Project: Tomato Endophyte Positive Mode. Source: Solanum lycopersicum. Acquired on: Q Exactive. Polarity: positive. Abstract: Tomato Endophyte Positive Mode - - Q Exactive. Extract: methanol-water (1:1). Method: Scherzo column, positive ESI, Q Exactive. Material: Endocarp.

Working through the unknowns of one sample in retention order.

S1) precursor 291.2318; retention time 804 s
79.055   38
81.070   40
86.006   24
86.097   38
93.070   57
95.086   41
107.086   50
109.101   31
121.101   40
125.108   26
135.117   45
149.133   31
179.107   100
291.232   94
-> Low-mass fragments fit 149.133 C11H17+, 135.117 C10H15+, 121.101 C9H13+, 109.101 C8H13+, 107.086 C8H11+, 95.086 C7H11+, 93.070 C7H9+, 86.097 C5H12N+, 81.070 C6H9+, 79.055 C6H7+. Commonly read as 86.097 (leucine or isoleucine immonium), though other structures fit.

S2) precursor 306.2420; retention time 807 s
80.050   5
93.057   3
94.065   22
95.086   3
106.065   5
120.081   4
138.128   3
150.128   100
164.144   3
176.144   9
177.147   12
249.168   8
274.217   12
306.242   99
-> Ion formula probably C19H32NO2+.
Annotated peaks: 306.242 C19H32NO2+ (precursor); 274.217 C18H28NO+ (CH4O lost); 176.144 C12H18N+; 150.128 C10H16N+; 120.081 C8H10N+; 106.065 C7H8N+; 94.065 C6H8N+; 80.050 C5H6N+

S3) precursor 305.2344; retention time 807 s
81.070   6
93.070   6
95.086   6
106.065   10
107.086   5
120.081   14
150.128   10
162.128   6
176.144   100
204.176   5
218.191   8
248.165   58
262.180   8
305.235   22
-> Formula candidates: C17H29N4O+ 0.26. Low-mass fragments fit 162.128 C11H16N+, 150.128 C10H16N+, 120.081 C8H10N+, 106.065 C7H8N+, 95.086 C7H11+, 93.070 C7H9+, 81.070 C6H9+.

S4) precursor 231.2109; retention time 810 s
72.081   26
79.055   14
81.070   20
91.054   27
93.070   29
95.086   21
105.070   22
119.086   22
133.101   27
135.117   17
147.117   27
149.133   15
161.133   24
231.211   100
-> Low-mass fragments fit 161.133 C12H17+, 149.133 C11H17+, 147.117 C11H15+, 135.117 C10H15+, 133.101 C10H13+, 119.086 C9H11+, 105.070 C8H9+, 95.086 C7H11+, 93.070 C7H9+, 91.054 C7H7+, 81.070 C6H9+, 79.055 C6H7+. Commonly read as 91.054 (benzyl or tropylium), though other structures fit.

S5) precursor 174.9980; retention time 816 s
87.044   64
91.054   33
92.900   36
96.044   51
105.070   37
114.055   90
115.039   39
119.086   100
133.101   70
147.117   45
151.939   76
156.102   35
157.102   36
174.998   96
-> Unknown.

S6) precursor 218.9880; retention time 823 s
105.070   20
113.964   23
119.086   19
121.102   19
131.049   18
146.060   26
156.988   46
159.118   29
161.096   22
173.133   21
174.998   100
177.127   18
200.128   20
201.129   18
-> Neutral losses: CO2 to 174.998.

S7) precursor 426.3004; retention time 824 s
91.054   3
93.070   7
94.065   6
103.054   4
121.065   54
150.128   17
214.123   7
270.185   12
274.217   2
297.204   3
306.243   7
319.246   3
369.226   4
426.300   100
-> Ion formula probably C27H40NO3+.
Annotated peaks: 426.300 C27H40NO3+ (precursor); 306.243 C19H32NO2+; 274.217 C18H28NO+; 270.185 C18H24NO+; 214.123 C14H16NO+; 150.128 C10H16N+; 121.065 C8H9O+; 103.054 C8H7+; 94.065 C6H8N+; 93.070 C7H9+; 91.054 C7H7+

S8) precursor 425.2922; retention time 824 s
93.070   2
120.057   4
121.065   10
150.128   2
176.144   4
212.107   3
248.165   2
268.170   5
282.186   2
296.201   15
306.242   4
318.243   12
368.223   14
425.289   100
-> Formula candidates: C25H37N4O2+ 0.14. Low-mass fragments fit 150.128 C10H16N+, 121.065 C8H9O+, 93.070 C7H9+.
